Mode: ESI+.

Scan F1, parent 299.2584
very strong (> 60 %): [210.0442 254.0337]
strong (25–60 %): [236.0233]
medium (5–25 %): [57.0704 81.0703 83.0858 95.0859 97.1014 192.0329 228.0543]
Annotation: Likely formula C18H34O3 ([M+H]+, ion C18H35O3+). Much of the strong signal is not assigned to this ion. Observed at 274 s.

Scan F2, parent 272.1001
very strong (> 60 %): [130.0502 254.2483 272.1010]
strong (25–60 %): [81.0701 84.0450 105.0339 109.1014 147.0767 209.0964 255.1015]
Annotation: Tentative composition C16H15O4+. What was isolated is the M+1 isotope of that ion. Observed at 273 s.

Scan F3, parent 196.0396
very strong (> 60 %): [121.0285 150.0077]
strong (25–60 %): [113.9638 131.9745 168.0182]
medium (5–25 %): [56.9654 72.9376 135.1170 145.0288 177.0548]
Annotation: Probably not a sample metabolite as such: calcium adduct ion, CaC6H10N3O2+. Observed at 275 s.

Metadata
MS platform: Q Exactive
Run type: blank
Method: C18 positive ESI, Q Exactive
Project: Amerindians UrbanizationGradient
Tags: feces, urine, skin, urban
Repository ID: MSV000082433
